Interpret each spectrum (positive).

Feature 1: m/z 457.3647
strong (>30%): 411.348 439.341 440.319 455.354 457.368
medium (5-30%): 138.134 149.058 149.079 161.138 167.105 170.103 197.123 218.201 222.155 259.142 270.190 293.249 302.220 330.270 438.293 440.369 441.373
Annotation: Ion formula probably C30H49O3+. A better scan would help confirm this. Some main peaks are unassigned, so the spectrum may be mixed. Elutes at 8.1 min.

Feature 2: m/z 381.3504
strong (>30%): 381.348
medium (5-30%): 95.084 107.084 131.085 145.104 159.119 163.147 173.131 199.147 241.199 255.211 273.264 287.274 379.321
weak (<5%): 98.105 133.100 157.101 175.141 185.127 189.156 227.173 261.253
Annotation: Ion formula probably C28H45+. A better scan would help confirm this. Elutes at 8.1 min.

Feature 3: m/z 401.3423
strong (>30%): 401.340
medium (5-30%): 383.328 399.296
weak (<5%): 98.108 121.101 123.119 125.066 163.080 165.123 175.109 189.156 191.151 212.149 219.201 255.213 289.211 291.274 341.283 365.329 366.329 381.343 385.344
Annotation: Ion formula probably C27H45O2+. Elutes at 8.1 min.

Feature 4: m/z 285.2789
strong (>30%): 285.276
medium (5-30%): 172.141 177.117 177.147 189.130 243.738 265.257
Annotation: Ion formula probably C18H37O2+. A better scan would help confirm this. Elutes at 8.2 min.

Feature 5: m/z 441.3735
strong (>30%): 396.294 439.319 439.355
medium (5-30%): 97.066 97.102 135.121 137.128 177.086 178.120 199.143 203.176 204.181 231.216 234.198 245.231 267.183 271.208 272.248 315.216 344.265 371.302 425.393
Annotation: By mass alone: 97.102 C7H13+. Elutes at 8.2 min.

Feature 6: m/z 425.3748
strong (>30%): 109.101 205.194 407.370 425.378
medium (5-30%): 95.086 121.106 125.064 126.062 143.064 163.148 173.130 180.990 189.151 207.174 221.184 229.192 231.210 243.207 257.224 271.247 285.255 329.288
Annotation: Ion formula probably C30H49O+. (p = 0.85). Elutes at 8.2 min.
Chance of each structure for C30H52O3 [M+H-2H2O]+: Protopanaxadiol, CC(C)=CCCC(C)(O)C1CCC2(C)C1C(O)CC1C3(C)CCC(O)C(C)(C)C3CCC12C 0.24; not listed 0.76

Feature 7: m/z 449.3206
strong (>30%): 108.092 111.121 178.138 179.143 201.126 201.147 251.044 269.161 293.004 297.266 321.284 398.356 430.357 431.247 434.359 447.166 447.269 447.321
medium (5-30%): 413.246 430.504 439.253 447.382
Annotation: The ion is C25H46NaO5+. Another ion of the same compound would help confirm this. Some main peaks are unassigned, so the spectrum may be mixed. Elutes at 8.2 min.

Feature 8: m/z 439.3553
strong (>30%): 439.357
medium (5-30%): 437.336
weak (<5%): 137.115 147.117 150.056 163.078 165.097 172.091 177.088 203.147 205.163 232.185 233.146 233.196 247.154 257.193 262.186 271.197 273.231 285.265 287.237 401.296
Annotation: Ion formula probably C30H47O2+. A better scan would help confirm this. Elutes at 8.2 min.

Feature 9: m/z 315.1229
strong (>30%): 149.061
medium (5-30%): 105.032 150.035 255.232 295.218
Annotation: Tentatively Diethylene glycol dibenzoate, O=C(OCCOCCOC(=O)c1ccccc1)c1ccccc1 (C18H18O5, [M+H]+). (p = 0.65). Elutes at 8.2 min.
Chance of each structure for C18H18O5 [M+H]+: Diethylene glycol dibenzoate, O=C(OCCOCCOC(=O)c1ccccc1)c1ccccc1 0.65; not listed 0.35

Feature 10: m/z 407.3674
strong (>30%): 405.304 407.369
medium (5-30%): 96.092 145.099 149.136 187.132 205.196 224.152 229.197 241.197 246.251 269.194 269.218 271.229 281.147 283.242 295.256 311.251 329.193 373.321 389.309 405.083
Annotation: Ion formula probably C30H47+. Another ion of the same compound would help confirm this. Some main peaks are unassigned, so the spectrum may be mixed. Elutes at 8.2 min.

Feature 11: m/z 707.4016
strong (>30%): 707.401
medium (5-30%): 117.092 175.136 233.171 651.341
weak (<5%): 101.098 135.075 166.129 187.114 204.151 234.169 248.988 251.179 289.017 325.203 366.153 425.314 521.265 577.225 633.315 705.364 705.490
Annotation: Mass differences fit C4H8 to 651.341. By mass alone: 101.098 C6H13O+. Elutes at 8.3 min.

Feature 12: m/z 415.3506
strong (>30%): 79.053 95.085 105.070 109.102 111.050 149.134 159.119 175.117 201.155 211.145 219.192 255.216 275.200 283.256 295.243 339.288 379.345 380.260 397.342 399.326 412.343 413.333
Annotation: Mass differences fit H2O to 397.342. By mass alone: 149.134 C11H17+. Elutes at 8.3 min.

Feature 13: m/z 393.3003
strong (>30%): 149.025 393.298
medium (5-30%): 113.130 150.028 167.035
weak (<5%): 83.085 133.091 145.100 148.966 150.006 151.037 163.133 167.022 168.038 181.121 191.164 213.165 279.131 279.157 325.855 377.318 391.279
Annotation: Ion formula probably C24H41O4+. A better scan would help confirm this. (p = 0.85). Elutes at 8.4 min.

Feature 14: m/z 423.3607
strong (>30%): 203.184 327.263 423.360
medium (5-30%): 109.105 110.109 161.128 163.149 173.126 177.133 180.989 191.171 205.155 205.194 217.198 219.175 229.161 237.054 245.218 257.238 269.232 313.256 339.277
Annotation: Ion formula probably C30H47O+. A better scan would help confirm this. Some main peaks are unassigned, so the spectrum may be mixed. Elutes at 8.4 min.

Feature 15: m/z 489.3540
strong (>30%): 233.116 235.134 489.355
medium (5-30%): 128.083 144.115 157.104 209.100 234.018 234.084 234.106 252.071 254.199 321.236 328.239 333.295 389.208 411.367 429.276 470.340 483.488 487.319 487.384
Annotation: The ion is C28H50NaO5+. A better scan would help confirm this. Elutes at 8.4 min.

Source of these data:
Organism or sample type: Homo sapiens
Instrument: maXis
Preparation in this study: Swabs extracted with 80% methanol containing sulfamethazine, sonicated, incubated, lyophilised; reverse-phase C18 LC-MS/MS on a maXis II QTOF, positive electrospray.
Treatment: decomposition of donor body outdoors
Clinical group: deceased
Method: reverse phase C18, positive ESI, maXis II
Material: skin swab
Extract: 80% methanol
Project: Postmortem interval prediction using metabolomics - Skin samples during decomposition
